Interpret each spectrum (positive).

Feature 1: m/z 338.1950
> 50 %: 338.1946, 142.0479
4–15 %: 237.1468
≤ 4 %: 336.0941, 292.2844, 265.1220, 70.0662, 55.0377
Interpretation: Tentative composition C16H29NNaO5+. tR 809 s.
Peak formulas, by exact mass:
  142.0479 C4H9NNaO3+
  237.1468 C12H22NaO3+
  338.1946 C16H29NNaO5+ (precursor)

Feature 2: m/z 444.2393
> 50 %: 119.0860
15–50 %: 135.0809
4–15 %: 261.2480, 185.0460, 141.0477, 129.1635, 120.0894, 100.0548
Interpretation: Small ions: 135.0809 C9H11O+, 119.0860 C9H11+. tR 823 s.

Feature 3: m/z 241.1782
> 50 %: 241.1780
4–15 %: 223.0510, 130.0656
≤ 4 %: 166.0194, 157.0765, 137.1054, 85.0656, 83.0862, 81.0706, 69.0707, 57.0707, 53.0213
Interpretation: Tentative composition C12H26NaO3+. tR 832 s.

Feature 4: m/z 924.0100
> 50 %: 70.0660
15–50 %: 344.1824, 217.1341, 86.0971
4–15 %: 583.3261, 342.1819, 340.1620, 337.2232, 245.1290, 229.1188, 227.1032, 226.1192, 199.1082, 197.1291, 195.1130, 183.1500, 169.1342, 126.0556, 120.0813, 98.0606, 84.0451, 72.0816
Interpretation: Small ions: 169.1342 C9H17N2O+, 126.0556 C6H8NO2+, 120.0813 C8H10N+, 98.0606 C5H8NO+, 86.0971 C5H12N+, 84.0451 C4H6NO+. Possible markers: 86.0971 (leucine or isoleucine immonium). tR 800 s.

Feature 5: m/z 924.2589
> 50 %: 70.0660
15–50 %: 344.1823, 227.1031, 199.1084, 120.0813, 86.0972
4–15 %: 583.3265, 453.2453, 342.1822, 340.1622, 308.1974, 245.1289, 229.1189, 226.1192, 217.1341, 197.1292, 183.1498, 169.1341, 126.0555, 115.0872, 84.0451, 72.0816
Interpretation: Small ions: 169.1341 C9H17N2O+, 126.0555 C6H8NO2+, 120.0813 C8H10N+, 115.0872 C5H11N2O+, 86.0972 C5H12N+, 84.0451 C4H6NO+. Possible markers: 120.0813 (phenylalanine immonium), 86.0972 (leucine or isoleucine immonium). tR 798 s.

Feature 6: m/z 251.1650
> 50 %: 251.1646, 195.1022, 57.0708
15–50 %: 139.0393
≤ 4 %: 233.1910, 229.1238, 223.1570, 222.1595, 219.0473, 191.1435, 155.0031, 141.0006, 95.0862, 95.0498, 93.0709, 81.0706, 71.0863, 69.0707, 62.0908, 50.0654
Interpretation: Likely 3,5-Di-Tert-Butyl-4-Hydroxybenzoic Acid, CC(C)(C)c1cc(C(=O)O)cc(C(C)(C)C)c1O (C15H22O3, [M+H]+). Class: Benzene and substituted derivatives. tR 832 s.
Peak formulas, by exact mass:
  57.0708 C4H9+ (piece *C(C)(C)C)
  139.0393 C7H7O3+
  195.1022 C11H15O3+ (piece *c1cc(C(=O)O)cc(C(C)(C)C)c1O)
  251.1646 C15H23O3+ (precursor)
Chance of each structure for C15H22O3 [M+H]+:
  3,5-Di-Tert-Butyl-4-Hydroxybenzoic Acid, CC(C)(C)c1cc(C(=O)O)cc(C(C)(C)C)c1O 0.70
  none of these 0.30

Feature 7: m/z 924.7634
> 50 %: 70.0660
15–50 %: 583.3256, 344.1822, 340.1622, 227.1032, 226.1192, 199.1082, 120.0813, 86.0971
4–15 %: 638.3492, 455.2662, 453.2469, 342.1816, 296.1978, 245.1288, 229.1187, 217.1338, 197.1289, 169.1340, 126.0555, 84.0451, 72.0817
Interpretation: Small ions: 169.1340 C9H17N2O+, 126.0555 C6H8NO2+, 120.0813 C8H10N+, 86.0971 C5H12N+, 84.0451 C4H6NO+. Possible markers: 120.0813 (phenylalanine immonium), 86.0971 (leucine or isoleucine immonium). tR 800 s.

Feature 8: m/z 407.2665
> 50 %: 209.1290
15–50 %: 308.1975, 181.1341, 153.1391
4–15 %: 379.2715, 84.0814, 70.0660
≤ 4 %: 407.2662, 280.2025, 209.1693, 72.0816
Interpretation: C21H35N4O4+; most likely C21H34N4O4 as [M+H]+. No structure assigned. Class: Carboxylic acids and derivatives. tR 796 s.
Peak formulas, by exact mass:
  70.0660 C4H8N+
  84.0814 C5H10N+
  153.1391 C9H17N2+
  181.1341 C10H17N2O+
  209.1290 C11H17N2O2+
  308.1975 C16H26N3O3+
  379.2715 C20H35N4O3+
  407.2662 C21H35N4O4+ (precursor)

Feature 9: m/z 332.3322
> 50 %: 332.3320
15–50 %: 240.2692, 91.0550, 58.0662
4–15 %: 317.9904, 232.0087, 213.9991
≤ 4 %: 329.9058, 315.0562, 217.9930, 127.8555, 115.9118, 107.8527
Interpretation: [M]+ of C23H42N; a weak lead is Benzyl-dimethyl-tetradecylammonium, CCCCCCCCCCCCCC[N+](C)(C)Cc1ccccc1 or something close to it. Class: Benzene and substituted derivatives. A better scan would help confirm this. tR 837 s.
Peak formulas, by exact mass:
  58.0662 C3H8N+
  91.0550 C7H7+
  240.2692 C16H34N+
  332.3320 C23H42N+ (precursor)
Chance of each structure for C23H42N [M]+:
  Benzyl-dimethyl-tetradecylammonium, CCCCCCCCCCCCCC[N+](C)(C)Cc1ccccc1 0.55
  none of these 0.45

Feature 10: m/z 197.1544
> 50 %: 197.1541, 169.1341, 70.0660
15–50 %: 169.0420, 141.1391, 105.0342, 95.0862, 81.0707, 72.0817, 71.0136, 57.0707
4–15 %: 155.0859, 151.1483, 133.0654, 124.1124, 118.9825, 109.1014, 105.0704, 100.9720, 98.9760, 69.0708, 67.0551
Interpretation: Mass differences fit CH2O2 to 151.1483. Small ions: 169.1341 C9H17N2O+, 151.1483 C11H19+, 141.1391 C8H17N2+, 124.1124 C8H14N+, 109.1014 C8H13+, 95.0862 C7H11+, 81.0707 C6H9+. tR 814 s.

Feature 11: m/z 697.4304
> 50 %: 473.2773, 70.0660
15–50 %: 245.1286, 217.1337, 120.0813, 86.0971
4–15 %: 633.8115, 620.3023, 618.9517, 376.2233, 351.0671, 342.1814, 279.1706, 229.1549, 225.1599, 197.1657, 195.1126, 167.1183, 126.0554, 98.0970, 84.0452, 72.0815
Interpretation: Small ions: 167.1183 C9H15N2O+, 126.0554 C6H8NO2+, 120.0813 C8H10N+, 98.0970 C6H12N+, 86.0971 C5H12N+, 84.0452 C4H6NO+, 72.0815 C4H10N+. Possible markers: 120.0813 (phenylalanine immonium), 86.0971 (leucine or isoleucine immonium). tR 804 s.

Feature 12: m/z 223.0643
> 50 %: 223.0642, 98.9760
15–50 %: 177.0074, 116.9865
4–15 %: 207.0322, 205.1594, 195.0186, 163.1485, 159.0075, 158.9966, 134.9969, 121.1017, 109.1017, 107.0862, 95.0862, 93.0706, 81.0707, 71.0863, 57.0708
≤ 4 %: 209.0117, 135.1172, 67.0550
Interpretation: Small ions: 107.0862 C8H11+, 95.0862 C7H11+, 93.0706 C7H9+, 81.0707 C6H9+. tR 816 s.

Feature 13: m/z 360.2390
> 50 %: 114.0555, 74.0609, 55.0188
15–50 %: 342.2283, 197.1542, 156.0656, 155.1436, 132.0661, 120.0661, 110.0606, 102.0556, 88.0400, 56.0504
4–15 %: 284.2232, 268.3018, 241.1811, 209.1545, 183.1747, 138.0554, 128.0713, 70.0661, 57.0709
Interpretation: Mass differences fit H2O to 342.2283. Small ions: 155.1436 C10H19O+, 138.0554 C7H8NO2+, 132.0661 C5H10NO3+, 128.0713 C6H10NO2+, 120.0661 C4H10NO3+, 114.0555 C5H8NO2+, 110.0606 C6H8NO+, 102.0556 C4H8NO2+, 88.0400 C3H6NO2+. tR 830 s.

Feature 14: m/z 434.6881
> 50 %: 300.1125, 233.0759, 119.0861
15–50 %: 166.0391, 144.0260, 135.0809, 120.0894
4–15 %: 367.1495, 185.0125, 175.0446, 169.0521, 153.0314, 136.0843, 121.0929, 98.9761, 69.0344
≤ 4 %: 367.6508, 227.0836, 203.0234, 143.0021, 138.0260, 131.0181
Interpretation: Small ions: 135.0809 C9H11O+, 119.0861 C9H11+. tR 822 s.

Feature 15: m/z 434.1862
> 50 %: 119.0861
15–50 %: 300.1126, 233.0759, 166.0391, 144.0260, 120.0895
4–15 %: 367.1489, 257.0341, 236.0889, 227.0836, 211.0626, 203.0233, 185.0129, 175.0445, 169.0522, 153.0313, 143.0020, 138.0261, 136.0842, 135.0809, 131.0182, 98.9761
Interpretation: Small ions: 135.0809 C9H11O+, 119.0861 C9H11+. tR 820 s.

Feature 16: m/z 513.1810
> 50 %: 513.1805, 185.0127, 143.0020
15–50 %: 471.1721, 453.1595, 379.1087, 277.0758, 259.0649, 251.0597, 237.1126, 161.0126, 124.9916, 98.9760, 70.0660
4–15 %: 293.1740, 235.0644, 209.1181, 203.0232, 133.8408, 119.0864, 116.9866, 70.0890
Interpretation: Mass differences fit C2H4O2 to 453.1595. Small ions: 119.0864 C9H11+. tR 822 s.

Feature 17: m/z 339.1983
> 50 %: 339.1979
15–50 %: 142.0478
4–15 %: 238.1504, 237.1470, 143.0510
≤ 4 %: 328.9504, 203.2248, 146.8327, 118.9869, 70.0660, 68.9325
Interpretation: Tentative composition C16H29NNaO5+. What was isolated is the M+1 isotope of that ion. tR 813 s.

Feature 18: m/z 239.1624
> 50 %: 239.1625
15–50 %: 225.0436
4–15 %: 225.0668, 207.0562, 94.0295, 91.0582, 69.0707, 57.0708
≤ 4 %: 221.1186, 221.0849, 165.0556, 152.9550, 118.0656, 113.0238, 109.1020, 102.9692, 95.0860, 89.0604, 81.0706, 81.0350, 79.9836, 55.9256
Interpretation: Likely siloxane background ion. A better scan would help confirm this. tR 806 s.

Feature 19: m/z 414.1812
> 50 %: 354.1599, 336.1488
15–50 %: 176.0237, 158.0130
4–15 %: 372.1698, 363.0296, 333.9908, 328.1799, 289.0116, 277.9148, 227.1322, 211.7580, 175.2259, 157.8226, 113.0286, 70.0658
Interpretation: Mass differences fit C2H4O2 to 354.1599. Small ions: 70.0658 C4H8N+. tR 814 s.

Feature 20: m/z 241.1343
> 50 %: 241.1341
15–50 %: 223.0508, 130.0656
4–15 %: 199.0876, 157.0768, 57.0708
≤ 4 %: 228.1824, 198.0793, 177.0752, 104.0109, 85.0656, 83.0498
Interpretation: Tentative composition C15H17N2O+. tR 803 s.
Peak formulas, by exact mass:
  57.0708 C4H9+
  83.0498 C5H7O+
  85.0656 C5H9O+
  130.0656 C9H8N+
  157.0768 C10H9N2+
  198.0793 C12H10N2O+•
  199.0876 C12H11N2O+
  241.1341 C15H17N2O+ (precursor)
Chance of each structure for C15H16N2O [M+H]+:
  1-(3-methylbutanoyl)-2H-quinoline-2-carbonitrile, CC(C)CC(=O)N1c2ccccc2C=CC1C#N 0.07
  Labradorin 1, CC(C)Cc1ncc(-c2c[nH]c3ccccc23)o1 0.07
  2-[(2S)-butan-2-yl]-5-(1H-indol-3-yl)-1,3-oxazole, CCC(C)c1ncc(-c2c[nH]c3ccccc23)o1 0.03
  none of these 0.83

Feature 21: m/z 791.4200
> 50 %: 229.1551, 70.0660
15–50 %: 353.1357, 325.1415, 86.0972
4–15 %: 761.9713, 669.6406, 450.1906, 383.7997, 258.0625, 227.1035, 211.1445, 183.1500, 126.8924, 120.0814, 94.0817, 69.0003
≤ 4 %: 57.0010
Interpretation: Small ions: 120.0814 C8H10N+, 86.0972 C5H12N+. Possible markers: 86.0972 (leucine or isoleucine immonium). tR 813 s.

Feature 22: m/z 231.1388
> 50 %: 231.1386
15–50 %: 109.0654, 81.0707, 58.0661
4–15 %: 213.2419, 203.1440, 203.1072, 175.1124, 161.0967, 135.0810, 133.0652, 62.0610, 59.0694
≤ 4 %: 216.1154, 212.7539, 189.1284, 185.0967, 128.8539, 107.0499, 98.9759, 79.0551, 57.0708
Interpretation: Ion formula C15H19O2+; adduct and structure open. tR 830 s.
Peak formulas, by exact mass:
  79.0551 C6H7+
  81.0707 C6H9+
  107.0499 C7H7O+
  109.0654 C7H9O+
  133.0652 C9H9O+
  135.0810 C9H11O+
  161.0967 C11H13O+
  175.1124 C12H15O+
  185.0967 C13H13O+
  189.1284 C13H17O+
  203.1072 C13H15O2+
  203.1440 C14H19O+
  231.1386 C15H19O2+ (precursor)

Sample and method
Sample origin: Yokenella regensburgei
Instrument: Q Exactive
Preparation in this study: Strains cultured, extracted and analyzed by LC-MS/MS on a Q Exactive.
Strain: BAC068
Data set: Tiny Earth JGI strains Batch 1
